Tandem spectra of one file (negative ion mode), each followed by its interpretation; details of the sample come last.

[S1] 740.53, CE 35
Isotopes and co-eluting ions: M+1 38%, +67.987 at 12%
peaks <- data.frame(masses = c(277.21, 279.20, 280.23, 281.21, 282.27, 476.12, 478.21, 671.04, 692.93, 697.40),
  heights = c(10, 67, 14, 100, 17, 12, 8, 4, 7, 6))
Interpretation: Best ion formula, uncertain: C41H75NO8P-. The call may need more than this one scan. tR 64.6 min.

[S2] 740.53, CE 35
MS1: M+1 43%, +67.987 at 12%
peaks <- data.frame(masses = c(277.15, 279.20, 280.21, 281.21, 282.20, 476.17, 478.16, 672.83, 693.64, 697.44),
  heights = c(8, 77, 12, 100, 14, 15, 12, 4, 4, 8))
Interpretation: Best ion formula, uncertain: C41H75NO8P-. The call may need more than this one scan. tR 64.7 min.

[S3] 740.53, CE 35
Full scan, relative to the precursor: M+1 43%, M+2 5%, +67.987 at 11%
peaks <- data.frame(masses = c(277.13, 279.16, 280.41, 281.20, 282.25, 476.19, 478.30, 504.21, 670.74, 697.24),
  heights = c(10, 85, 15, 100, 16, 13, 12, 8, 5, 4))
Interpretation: Best ion formula, uncertain: C41H75NO8P-. The call may need more than this one scan. tR 64.8 min.

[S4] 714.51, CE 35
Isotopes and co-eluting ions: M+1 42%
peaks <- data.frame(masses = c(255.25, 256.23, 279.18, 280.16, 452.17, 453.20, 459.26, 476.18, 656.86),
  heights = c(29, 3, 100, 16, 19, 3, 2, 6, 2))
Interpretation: Best ion formula, uncertain: C39H73NO8P-. The call may need more than this one scan. tR 65.0 min.

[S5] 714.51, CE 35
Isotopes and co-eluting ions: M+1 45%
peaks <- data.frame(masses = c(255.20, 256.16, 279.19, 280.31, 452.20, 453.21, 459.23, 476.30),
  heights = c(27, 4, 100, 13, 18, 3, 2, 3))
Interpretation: Best ion formula, uncertain: C39H73NO8P-. The call may need more than this one scan. tR 65.3 min.

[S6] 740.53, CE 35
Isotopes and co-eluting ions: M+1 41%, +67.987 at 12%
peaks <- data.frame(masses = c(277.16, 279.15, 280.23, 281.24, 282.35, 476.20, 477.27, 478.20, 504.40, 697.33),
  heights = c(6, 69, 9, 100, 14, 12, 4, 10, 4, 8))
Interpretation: Best ion formula, uncertain: C41H75NO8P-. The call may need more than this one scan. tR 65.4 min.

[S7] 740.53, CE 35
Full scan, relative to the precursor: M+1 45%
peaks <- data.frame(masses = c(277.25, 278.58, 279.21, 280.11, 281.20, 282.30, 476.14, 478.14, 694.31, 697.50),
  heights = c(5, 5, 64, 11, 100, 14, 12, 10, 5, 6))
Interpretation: Best ion formula, uncertain: C41H75NO8P-. The call may need more than this one scan. tR 65.5 min.

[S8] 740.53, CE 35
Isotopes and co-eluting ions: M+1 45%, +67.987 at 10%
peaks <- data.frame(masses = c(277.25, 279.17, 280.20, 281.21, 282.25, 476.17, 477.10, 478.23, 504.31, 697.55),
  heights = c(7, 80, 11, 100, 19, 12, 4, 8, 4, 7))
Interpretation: Best ion formula, uncertain: C41H75NO8P-. The call may need more than this one scan. tR 65.6 min.

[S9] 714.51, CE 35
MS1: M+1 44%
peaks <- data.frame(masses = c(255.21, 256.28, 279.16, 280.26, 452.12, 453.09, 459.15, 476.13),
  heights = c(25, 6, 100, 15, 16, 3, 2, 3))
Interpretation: Best ion formula, uncertain: C39H73NO8P-. The call may need more than this one scan. tR 65.7 min.

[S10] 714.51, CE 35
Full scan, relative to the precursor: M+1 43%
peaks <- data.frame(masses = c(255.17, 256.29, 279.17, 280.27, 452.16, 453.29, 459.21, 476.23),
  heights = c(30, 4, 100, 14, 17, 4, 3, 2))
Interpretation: Best ion formula, uncertain: C39H73NO8P-. The call may need more than this one scan. tR 65.8 min.

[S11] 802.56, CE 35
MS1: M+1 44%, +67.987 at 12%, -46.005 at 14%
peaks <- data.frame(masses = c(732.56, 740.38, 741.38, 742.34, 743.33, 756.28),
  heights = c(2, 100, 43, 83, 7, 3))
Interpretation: Best ion formula, uncertain: C43H81NO10P-. The call may need more than this one scan. tR 65.9 min.

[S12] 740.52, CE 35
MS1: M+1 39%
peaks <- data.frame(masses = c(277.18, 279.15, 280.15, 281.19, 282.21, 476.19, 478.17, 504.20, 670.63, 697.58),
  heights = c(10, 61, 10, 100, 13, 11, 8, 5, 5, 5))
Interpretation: Best ion formula, uncertain: C41H75NO8P-. The call may need more than this one scan. tR 65.9 min.

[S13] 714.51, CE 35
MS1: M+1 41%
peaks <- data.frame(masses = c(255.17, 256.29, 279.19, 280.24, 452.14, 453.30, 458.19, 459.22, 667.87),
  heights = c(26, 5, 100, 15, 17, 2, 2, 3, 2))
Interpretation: Best ion formula, uncertain: C39H73NO8P-. The call may need more than this one scan. tR 66.0 min.

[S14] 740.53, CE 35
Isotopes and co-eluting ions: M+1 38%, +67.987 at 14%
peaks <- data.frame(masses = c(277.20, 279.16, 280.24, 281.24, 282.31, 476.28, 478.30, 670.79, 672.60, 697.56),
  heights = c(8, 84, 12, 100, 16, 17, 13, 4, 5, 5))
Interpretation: Best ion formula, uncertain: C41H75NO8P-. The call may need more than this one scan. tR 66.0 min.

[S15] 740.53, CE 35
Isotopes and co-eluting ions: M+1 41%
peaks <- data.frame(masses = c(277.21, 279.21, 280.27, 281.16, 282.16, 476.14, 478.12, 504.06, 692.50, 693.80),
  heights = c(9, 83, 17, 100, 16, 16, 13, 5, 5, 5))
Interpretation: Best ion formula, uncertain: C41H75NO8P-. The call may need more than this one scan. tR 66.1 min.
